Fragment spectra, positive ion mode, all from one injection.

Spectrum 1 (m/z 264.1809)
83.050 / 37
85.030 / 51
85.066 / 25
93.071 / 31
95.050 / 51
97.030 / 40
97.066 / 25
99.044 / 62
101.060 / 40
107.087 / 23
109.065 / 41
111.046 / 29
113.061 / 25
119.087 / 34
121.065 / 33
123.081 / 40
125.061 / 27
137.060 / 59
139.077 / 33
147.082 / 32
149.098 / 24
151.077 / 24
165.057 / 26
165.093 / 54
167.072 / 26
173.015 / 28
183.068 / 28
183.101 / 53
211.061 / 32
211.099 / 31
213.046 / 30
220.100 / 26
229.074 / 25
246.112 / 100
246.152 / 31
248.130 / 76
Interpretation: Low-mass fragments fit 101.060 C5H9O2+. Elutes at 0.6 min.

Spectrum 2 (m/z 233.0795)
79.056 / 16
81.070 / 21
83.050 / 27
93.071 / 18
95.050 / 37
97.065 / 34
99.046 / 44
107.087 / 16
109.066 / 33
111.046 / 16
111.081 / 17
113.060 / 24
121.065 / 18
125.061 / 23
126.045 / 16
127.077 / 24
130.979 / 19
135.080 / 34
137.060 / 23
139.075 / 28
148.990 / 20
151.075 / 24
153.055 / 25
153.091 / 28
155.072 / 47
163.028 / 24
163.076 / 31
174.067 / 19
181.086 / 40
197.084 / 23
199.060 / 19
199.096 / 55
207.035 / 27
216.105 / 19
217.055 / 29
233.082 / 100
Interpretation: Low-mass fragments fit 153.055 C8H9O3+, 121.065 C8H9O+, 113.060 C6H9O2+, 111.081 C7H11O+, 97.065 C6H9O+, 95.050 C6H7O+, 93.071 C7H9+, 83.050 C5H7O+, 81.070 C6H9+. Elutes at 0.6 min.

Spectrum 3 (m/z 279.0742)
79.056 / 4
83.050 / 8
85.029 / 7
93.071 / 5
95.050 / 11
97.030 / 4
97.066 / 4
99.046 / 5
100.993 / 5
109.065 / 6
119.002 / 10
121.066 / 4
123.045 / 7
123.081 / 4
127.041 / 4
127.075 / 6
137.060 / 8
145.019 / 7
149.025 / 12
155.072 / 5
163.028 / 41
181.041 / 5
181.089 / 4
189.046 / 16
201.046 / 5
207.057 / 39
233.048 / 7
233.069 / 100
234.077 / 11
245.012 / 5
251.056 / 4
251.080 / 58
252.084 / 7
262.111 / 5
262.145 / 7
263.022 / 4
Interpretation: Reads as metal adduct ion. Elutes at 0.7 min.

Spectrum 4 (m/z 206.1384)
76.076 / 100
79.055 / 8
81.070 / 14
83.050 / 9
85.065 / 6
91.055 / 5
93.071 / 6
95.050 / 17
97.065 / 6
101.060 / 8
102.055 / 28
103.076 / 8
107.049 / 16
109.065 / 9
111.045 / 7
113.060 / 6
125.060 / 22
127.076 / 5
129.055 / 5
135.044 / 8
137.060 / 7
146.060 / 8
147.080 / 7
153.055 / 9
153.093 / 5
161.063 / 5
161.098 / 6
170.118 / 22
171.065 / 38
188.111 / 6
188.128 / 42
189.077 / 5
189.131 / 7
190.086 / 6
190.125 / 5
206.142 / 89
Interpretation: Precursor loses H2O to 188.128, 2 H2O to 170.118. Low-mass fragments fit 103.076 C5H11O2+, 102.055 C4H8NO2+, 101.060 C5H9O2+, 85.065 C5H9O+, 76.076 C3H10NO+. Elutes at 0.7 min.

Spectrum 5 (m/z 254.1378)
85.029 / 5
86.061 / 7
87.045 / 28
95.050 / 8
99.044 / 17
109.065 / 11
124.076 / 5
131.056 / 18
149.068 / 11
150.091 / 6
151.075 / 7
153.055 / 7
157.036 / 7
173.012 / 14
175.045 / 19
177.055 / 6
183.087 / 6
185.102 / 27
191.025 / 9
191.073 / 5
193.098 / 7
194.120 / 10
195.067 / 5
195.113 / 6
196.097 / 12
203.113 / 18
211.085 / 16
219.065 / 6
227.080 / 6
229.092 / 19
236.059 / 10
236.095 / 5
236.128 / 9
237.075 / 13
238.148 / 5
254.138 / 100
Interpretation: Tentative composition C13H20NO4+. A better scan would help confirm this. Elutes at 0.6 min.

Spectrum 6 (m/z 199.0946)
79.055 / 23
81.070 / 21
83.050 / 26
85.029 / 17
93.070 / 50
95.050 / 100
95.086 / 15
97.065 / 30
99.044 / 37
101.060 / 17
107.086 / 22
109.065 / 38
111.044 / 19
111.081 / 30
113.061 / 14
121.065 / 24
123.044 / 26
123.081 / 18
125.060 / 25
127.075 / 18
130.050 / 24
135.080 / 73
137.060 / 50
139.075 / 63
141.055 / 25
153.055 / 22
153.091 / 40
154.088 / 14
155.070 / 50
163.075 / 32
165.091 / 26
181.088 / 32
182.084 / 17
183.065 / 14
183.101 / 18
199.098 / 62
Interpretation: Low-mass fragments fit 155.070 C8H11O3+, 153.055 C8H9O3+, 141.055 C7H9O3+, 130.050 C5H8NO3+, 127.075 C7H11O2+, 125.060 C7H9O2+, 123.044 C7H7O2+, 101.060 C5H9O2+. Elutes at 0.6 min.

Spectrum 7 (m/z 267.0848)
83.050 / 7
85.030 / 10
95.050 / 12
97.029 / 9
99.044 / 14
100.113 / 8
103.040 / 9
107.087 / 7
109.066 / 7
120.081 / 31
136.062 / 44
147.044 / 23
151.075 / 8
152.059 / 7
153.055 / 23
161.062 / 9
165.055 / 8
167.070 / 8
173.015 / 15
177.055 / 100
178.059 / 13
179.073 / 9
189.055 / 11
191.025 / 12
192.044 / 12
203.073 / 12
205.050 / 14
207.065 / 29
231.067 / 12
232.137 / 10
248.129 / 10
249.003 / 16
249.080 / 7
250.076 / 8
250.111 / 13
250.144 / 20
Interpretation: Precursor loses C2H4O2 to 207.065. Low-mass fragments fit 153.055 C8H9O3+, 136.062 C5H6N5+, 120.081 C8H10N+, 99.044 C5H7O2+, 97.029 C5H5O2+, 95.050 C6H7O+. Elutes at 0.6 min.

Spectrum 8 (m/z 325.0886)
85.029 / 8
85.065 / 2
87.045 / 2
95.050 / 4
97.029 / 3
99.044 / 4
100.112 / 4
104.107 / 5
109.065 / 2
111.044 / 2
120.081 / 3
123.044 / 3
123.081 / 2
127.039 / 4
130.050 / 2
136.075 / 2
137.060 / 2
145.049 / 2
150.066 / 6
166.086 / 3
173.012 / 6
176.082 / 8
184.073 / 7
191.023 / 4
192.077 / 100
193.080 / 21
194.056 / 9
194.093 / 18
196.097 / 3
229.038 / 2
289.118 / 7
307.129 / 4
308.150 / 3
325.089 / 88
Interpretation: Tentative composition C13H18NaO8+. Elutes at 0.6 min.
Assigned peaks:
85.029 C4H5O2+
99.044 C5H7O2+
325.089 C13H18NaO8+ precursor

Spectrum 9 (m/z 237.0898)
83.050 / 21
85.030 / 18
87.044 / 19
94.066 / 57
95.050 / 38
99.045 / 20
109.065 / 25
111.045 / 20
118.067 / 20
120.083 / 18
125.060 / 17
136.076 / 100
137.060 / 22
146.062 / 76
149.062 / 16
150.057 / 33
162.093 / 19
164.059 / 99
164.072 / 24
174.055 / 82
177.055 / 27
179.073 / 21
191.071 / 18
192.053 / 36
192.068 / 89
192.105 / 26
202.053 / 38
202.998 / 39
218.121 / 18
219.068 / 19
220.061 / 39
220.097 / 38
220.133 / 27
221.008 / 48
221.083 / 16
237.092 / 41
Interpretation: Precursor loses H2O + NH3 to 202.053, CH3NO to 192.068. Low-mass fragments fit 111.045 C6H7O2+, 109.065 C7H9O+, 99.045 C5H7O2+, 95.050 C6H7O+, 94.066 C6H8N+, 87.044 C4H7O2+, 83.050 C5H7O+. Elutes at 0.7 min.

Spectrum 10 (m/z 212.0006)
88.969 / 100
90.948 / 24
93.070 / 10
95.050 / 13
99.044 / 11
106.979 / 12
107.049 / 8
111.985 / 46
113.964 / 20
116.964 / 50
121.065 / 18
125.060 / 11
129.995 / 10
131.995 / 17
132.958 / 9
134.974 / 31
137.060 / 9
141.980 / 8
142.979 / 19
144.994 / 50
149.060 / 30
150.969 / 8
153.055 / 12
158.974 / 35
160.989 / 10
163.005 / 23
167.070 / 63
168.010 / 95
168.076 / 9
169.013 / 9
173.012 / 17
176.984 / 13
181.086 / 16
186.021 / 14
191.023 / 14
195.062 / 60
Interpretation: Probably not a sample metabolite as such: iron adduct ion, FeC7H10NO3+. Elutes at 0.6 min.

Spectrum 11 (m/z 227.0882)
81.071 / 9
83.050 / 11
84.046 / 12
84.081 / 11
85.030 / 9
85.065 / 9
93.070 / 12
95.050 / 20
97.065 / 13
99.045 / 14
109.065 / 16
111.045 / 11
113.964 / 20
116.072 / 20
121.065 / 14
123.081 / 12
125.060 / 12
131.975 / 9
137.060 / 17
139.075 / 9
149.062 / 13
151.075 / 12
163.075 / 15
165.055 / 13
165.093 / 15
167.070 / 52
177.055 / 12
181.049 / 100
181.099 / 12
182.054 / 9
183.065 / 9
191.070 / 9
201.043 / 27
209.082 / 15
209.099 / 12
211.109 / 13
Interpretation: Low-mass fragments fit 99.045 C5H7O2+, 97.065 C6H9O+, 85.065 C5H9O+, 83.050 C5H7O+. Elutes at 0.7 min.

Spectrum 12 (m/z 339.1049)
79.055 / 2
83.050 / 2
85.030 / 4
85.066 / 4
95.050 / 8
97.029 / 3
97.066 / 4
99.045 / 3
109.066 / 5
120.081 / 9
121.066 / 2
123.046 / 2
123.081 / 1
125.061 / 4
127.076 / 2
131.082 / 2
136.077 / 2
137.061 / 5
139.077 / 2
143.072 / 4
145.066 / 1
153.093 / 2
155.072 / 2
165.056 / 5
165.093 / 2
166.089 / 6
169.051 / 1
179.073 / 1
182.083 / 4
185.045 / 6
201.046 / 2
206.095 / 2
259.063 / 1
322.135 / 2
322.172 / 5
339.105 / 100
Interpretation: Low-mass fragments fit 169.051 C9H5N4+, 120.081 C8H10N+, 95.050 C6H7O+. Elutes at 0.6 min.

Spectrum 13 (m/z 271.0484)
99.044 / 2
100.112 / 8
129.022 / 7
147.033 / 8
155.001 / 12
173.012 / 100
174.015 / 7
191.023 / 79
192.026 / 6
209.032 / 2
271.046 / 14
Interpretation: Reads as metal adduct ion. Elutes at 0.6 min.

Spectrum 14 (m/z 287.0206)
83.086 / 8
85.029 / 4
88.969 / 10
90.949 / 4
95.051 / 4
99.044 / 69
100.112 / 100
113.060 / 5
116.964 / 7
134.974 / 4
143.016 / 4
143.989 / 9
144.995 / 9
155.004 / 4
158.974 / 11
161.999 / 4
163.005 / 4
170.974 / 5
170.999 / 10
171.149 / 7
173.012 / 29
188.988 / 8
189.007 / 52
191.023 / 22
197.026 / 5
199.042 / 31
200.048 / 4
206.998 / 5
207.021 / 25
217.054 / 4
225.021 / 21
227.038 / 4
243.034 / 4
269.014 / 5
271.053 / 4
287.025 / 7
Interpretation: Low-mass fragments fit 99.044 C5H7O2+, 83.086 C6H11+. Elutes at 0.6 min.

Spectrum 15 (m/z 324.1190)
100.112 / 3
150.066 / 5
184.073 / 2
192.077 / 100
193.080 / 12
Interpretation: Precursor loses C5H8O4 to 192.077. Candidate ion formulas, none certain: C14H18N3O6+ (score 0.76, explains 84%). If right, neutral C14H17N3O6, [M+H]+. Under C14H18N3O6+: fragment formulas: 192.077 C9H10N3O2+, 150.066 C7H8N3O+. Elutes at 0.5 min.

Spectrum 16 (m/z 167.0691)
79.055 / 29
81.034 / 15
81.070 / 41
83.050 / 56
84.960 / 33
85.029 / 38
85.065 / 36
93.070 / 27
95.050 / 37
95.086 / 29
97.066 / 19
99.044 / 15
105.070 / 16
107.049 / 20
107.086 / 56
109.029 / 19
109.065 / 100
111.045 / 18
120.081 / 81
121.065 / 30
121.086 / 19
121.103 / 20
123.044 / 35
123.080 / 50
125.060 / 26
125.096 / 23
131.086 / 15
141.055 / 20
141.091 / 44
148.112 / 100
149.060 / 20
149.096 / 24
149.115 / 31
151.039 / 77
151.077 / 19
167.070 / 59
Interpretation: Precursor loses H2O to 149.060, C2H2O to 125.060, CH2O2 to 121.065. Low-mass fragments fit 141.055 C7H9O3+, 125.060 C7H9O2+, 123.044 C7H7O2+, 121.065 C8H9O+, 111.045 C6H7O2+, 109.065 C7H9O+, 109.029 C6H5O2+, 107.086 C8H11+, 107.049 C7H7O+, 105.070 C8H9+, 99.044 C5H7O2+, 95.086 C7H11+, 95.050 C6H7O+, 93.070 C7H9+, 85.065 C5H9O+, 85.029 C4H5O2+, 83.050 C5H7O+, 81.070 C6H9+, 81.034 C5H5O+, 79.055 C6H7+. Elutes at 0.7 min.

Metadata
Species named by the depositors: Bike
Acquired on: Q Exactive
Preparation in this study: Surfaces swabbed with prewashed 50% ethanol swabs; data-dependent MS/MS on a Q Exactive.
Study design: The design has no defined comparison groups, and sample sites are only known from plate positions.
Extract: 50% ethanol swab
Material: swab of bike, helmet or lock surface
Setting: bike and helmet surfaces
Dataset: Wide MS Course Human Habitat Group 1
MassIVE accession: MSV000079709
